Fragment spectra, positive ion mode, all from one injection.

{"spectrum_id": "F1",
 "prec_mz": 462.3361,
 "ions": [[191.142,100,"C13H19O+"],[192.147,13],[217.157,11],[239.144,49,"C17H19O+"],[240.147,8],[247.175,3],[247.204,7],[248.208,3],[259.126,3],[295.206,60,"C21H27O+"],[295.248,5],[295.324,3],[296.215,5],[297.219,5],[309.117,3],[311.198,14],[312.198,3],[367.264,3]]}
Result: Likely formula C31H40O2 ([M+NH4]+, ion C31H44NO2+). Estimated probability 0.85. Retention 8.4 min.

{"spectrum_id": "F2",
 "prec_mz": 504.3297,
 "ions": [[190.121,15,"C10H17NNaO+"],[208.133,25,"C12H18NO2+"],[216.102,7,"C13H14NO2+"],[218.117,9,"C13H16NO2+"],[234.125,6],[236.128,23,"C13H18NO3+"],[237.128,10,"C17H17O+"],[249.110,19,"C12H18NaO4+"],[250.113,16],[254.137,26,"C13H20NO4+"],[331.346,7],[332.182,18,"C17H27NNaO4+"],[392.202,21,"C19H31NNaO6+"],[442.287,7],[444.309,87,"C25H43NNaO4+"],[445.313,22],[448.281,7],[504.326,100,"C27H47NNaO6+ precursor"]]}
Result: Tentative composition C27H47NNaO6+. Estimated probability 0.61. Retention 8.4 min.

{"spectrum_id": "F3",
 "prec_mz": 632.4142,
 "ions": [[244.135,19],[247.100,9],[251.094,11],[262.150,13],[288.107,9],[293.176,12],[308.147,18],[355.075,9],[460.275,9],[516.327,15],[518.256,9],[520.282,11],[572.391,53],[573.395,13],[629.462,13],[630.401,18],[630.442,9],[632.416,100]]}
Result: Tentative composition C36H58NO8+. Retention 9.0 min.

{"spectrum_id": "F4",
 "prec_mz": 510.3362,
 "ions": [[175.110,9],[191.142,100,"C13H19O+"],[192.144,12],[205.137,7],[210.075,9],[223.148,6,"C17H19+"],[228.087,6],[239.149,9],[248.217,6],[257.156,7],[265.156,9],[335.273,8,"C25H35+"],[337.164,13],[337.215,23,"C23H29O2+"],[343.204,71,"C25H27O+"],[344.209,13],[394.233,8],[507.289,8]]}
Result: Likely formula C35H40O2 ([M+NH4]+, ion C35H44NO2+). A better scan would help confirm this. Estimated probability 0.80. Retention 8.2 min.

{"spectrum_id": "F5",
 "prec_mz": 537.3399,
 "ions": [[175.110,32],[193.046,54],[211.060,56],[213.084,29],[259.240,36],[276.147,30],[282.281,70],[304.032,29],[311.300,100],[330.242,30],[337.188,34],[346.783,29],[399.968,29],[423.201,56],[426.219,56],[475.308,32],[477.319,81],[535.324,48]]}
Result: Tentative composition C28H50NaO8+. The call may need more than this one scan. Retention 8.8 min.

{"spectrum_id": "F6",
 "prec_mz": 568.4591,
 "ions": [[219.960,4],[246.194,4],[260.128,5,"C15H18NO3+"],[266.145,4],[291.147,4],[311.295,33,"C20H39O2+"],[313.286,4],[328.320,7,"C20H42NO2+"],[334.159,4],[345.219,4],[368.352,100,"C23H46NO2+"],[369.353,42],[370.361,14],[394.367,7,"C25H48NO2+"],[395.381,7],[454.270,4],[548.907,4],[568.457,16,"C33H62NO6+ precursor"]]}
Result: Tentative composition C33H62NO6+. A better scan would help confirm this. Estimated probability 0.68. Retention 8.2 min.

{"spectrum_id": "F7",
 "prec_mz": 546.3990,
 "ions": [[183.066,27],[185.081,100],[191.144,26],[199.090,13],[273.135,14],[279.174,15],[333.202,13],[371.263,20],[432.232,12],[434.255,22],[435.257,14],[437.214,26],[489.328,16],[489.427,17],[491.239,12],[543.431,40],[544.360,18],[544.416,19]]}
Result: Tentative composition C29H56NO8+. Another ion of the same compound would help confirm this. Retention 9.0 min.

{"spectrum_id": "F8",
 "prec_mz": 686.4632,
 "ions": [[205.122,7,"C13H17O2+"],[219.174,17,"C15H23O+"],[220.177,3],[227.104,3],[279.122,100,"C15H19O5+"],[280.128,14],[335.188,16,"C22H25NO2+•"],[336.188,13,"C26H24+•"],[345.930,3],[382.226,4],[396.234,3],[415.181,6],[427.172,3],[445.184,85,"C24H29O8+"],[446.192,16,"C24H30O8+•"],[447.193,7],[471.231,3],[549.499,5]]}
Result: Likely formula C40H60O8 ([M+NH4]+, ion C40H64NO8+). Estimated probability 0.89. Retention 8.9 min.
Possible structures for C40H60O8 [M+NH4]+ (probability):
- CC(COC=O)(COC(=O)CCc1cc(C(C)(C)C)c(O)c(C(C)(C)C)c1)COC(=O)CCc1cc(C(C)(C)C)c(O)c(C(C)(C)C)c1: 0.08
- CC(C)(C)c1cc(CCC(=O)OCC2(COC(=O)CCc3cc(C(C)(C)C)c(O)c(C(C)(C)C)c3)COCOC2)cc(C(C)(C)C)c1O (in silico): 0.04
- none of these: 0.88

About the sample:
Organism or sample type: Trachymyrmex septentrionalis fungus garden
Instrument: maXis
Extract: dichloromethane/methanol
Method: C18 reversed phase, ESI, maXis Q-TOF
Material: fungus garden
Data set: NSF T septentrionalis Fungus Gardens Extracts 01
